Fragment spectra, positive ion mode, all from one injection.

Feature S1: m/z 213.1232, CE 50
70.0650 999 C4H8N+
84.0443 146 C4H6NO+
116.0704 114 C5H10NO2+ loss of C5H7NO
213.1233 71 precursor
130.0497 50 C5H8NO3+ loss of C5H9N
86.0964 35
56.0495 31
58.0650 26
139.0868 23
84.0807 23
Result: Tentatively Pro-Pro, O=C(O)C1CCCN1C(=O)C1CCCN1 or a related isomer (C10H16N2O3, [M+H]+). Class: Carboxylic acids and derivatives. (p = 0.67). It comes off at 8.2 min.
Ranked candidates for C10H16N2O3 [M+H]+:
  Pro-Pro, O=C(O)C1CCCN1C(=O)C1CCCN1: 0.67
  none of these: 0.33

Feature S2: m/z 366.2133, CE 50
110.0711 999 C5H8N3+
70.0650 465 C4H8N+
235.1190 128 C11H15N4O2+
166.0623 93
269.1606 80 C12H21N4O3+ loss of C5H7NO
156.0764 75 C6H10N3O2+
83.0605 66 C4H7N2+
95.0607 63 C5H7N2+
251.1513 57
223.1553 55 C11H19N4O+
178.1339 54 C10H16N3+
162.1021 53 C9H12N3+
74.0236 53 C2H4NO2+
173.1280 51 C8H17N2O2+
112.1124 45 C7H14N+
72.0805 37
69.0700 36
56.0496 33
86.0968 31
136.0876 27
207.1250 27
249.1725 21
180.1844 20
Result: Tentatively CCC(C)C(NC(=O)C(Cc1cnc[nH]1)NC(=O)C1CCCN1)C(=O)O or a related isomer (C17H27N5O4, [M+H]+). Class: Carboxylic acids and derivatives. (p = 0.51). It comes off at 8.2 min.
Ranked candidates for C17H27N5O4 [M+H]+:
  CC(C)CC(NC(=O)C(Cc1cnc[nH]1)NC(=O)C1CCCN1)C(=O)O: 0.29
  CCC(C)C(NC(=O)C(Cc1cnc[nH]1)NC(=O)C1CCCN1)C(=O)O: 0.14
  none of these: 0.57

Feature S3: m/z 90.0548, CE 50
44.0494 999 C2H6N+ loss of CH2O2
90.0552 46 precursor
60.9240 39
Result: Ion C3H8NO2+, likely [M+H]+ of C3H7NO2; structure open. Class: Carboxylic acids and derivatives. A better scan would help confirm this. (p = 0.92). It comes off at 8.2 min.
Ranked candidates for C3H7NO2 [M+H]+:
  Alanine, CC(N)C(=O)O: 0.46
  Sarcosine, CNCC(=O)O: 0.12
  none of these: 0.42

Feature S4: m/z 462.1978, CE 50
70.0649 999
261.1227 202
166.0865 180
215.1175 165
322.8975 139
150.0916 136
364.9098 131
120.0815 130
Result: Small ions: 166.0865 C9H12NO2+, 150.0916 C9H12NO+, 70.0649 C4H8N+. Often a marker: 70.0649 (proline immonium); isomers are possible. It comes off at 8.2 min.

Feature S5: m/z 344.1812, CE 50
70.0650 999 C4H8N+
86.0964 214 C5H12N+
169.1335 158 C9H17N2O+
72.0806 136 C4H10N+
69.0697 27
55.0541 25
148.0605 24
199.1815 24
197.1295 23
Result: [M+H]+ of C15H25N3O6; probably Pro-Val-Glu, CC(C)C(NC(=O)C1CCCN1)C(=O)NC(CCC(=O)O)C(=O)O or a near isomer. (p = 0.73). It comes off at 8.2 min.
Ranked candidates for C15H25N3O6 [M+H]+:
  Pro-Val-Glu, CC(C)C(NC(=O)C1CCCN1)C(=O)NC(CCC(=O)O)C(=O)O: 0.73
  none of these: 0.27

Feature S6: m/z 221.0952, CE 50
130.0651 999
158.0598 868
132.0443 827
56.0496 812 C3H6N+
175.0872 779
74.0057 519 C2H4NS+
86.0965 487 C5H12N+
104.0532 423 C4H10NS+
61.0108 418 C2H5S+
74.0601 346 C3H8NO+
150.0585 286 C5H12NO2S+ loss of C3H5NO
133.0313 260 C5H9O2S+ loss of C3H8N2O
Result: Tentative composition C8H17N2O3S+. (p = 0.59). It comes off at 8.2 min.

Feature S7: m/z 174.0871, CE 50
114.0548 999 C5H8NO2+ loss of CH4N2O
70.0650 684 C4H8N+
71.0491 153 C4H7O+
57.0336 84 C3H5O+
43.0541 83 C3H7+
106.9956 70
96.0449 68 C5H6NO+ loss of CH6N2O2
110.0694 68
Result: Tentatively 2-oxoarginine, N=C(N)NCCCC(=O)C(=O)O (C6H11N3O3, [M+H]+). Class: Carboxylic acids and derivatives. (p = 0.68). It comes off at 8.2 min.
Ranked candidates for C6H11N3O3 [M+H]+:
  2-oxoarginine, N=C(N)NCCCC(=O)C(=O)O: 0.68
  none of these: 0.32

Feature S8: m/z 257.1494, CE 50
98.0600 999 C5H8NO+
98.0963 792 C6H12N+
80.9478 578
70.0650 559 C4H8N+
126.0552 169 C6H8NO2+
82.9451 132
84.0808 49 C5H10N+
211.1430 47 C11H19N2O2+ loss of CH2O2
Result: Ion C12H21N2O4+, likely [M+H]+ of C12H20N2O4; structure open. Class: Carboxylic acids and derivatives. (p = 0.74). It comes off at 8.2 min.
Ranked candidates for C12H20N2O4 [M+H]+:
  CCC(C)C(NC(=O)CN1CCCC1=O)C(=O)O: 0.10
  CC(C)CC(NC(=O)C1CCCN1C=O)C(=O)O (in silico): 0.06
  CCC(C)C(NC(=O)C1CCCN1C=O)C(=O)O (in silico): 0.05
  CC(C)CC(NC(=O)CN1CCCC1=O)C(=O)O: 0.03
  none of these: 0.76

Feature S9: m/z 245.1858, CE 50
86.0964 999 C5H12N+
69.0699 83 C5H9+
70.0651 69 C4H8N+
98.0604 45 C5H8NO+
56.0496 33
86.0601 30
58.0652 28
184.9806 26
198.2196 24
112.1124 24
Result: Tentatively H-Leu-Ile-OH, CCC(C)C(NC(=O)C(N)CC(C)C)C(=O)O or a related isomer (C12H24N2O3, [M+H]+). Class: Carboxylic acids and derivatives. (p = 0.57). It comes off at 8.2 min.

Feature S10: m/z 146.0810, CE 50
57.0335 999 C3H5O+ loss of C3H7NO2
146.0814 819 precursor
56.0496 336 C3H6N+ loss of C3H6O3
49.9648 189
108.9604 178
Result: Ion C6H12NO3+, likely [M+H]+ of C6H11NO3; structure open. (p = 0.79). It comes off at 8.2 min.

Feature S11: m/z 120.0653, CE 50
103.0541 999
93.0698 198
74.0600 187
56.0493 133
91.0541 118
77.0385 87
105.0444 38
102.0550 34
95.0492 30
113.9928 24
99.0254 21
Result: Ion formula C4H10NO3+; adduct and structure open. The spectrum may be mixed. It comes off at 8.2 min.

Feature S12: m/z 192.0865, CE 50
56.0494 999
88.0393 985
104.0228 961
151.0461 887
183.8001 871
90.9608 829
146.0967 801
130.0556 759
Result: Tentative composition C7H14NO5+. Much of the strong signal is not assigned to this ion. It comes off at 8.2 min.

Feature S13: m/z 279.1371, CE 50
166.0469 999
70.0650 835 C4H8N+
120.0806 779 C8H10N+
86.0963 568 C5H12N+
74.0235 137 C2H4NO2+
108.9904 111
192.1352 110
Result: Ion C11H23N2O4S+, likely [M+H]+ of C11H22N2O4S; structure open. Class: Carboxylic acids and derivatives. A better scan would help confirm this. (p = 0.93) The spectrum may be mixed. It comes off at 8.2 min.
Ranked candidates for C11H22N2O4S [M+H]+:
  Ile-Met(O), CCC(C)C(N)C(=O)NC(CC[S+](C)[O-])C(=O)O: 0.28
  CC(C)CC(N)C(=O)NC(CCS(C)=O)C(=O)O: 0.08
  none of these: 0.64

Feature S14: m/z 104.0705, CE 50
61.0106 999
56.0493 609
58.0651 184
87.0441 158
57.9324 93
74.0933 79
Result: Ion C4H10NO2+, likely [M+H]+ of C4H9NO2; structure open. Much of the strong signal is not assigned to this ion. It comes off at 8.2 min.

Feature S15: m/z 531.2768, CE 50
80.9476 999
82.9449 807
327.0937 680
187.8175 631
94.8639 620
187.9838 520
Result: Tentative composition C22H39N6O9+. A better scan would help confirm this. Much of the strong signal is not assigned to this ion. It comes off at 8.2 min.

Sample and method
Organism or sample type: Escherichia coli
Instrument: Thermo Orbitrap Exploris 240
Time: 0 h
Strain: clinical isolate
Treatment: untreated growth control
Material: culture supernatant
Title: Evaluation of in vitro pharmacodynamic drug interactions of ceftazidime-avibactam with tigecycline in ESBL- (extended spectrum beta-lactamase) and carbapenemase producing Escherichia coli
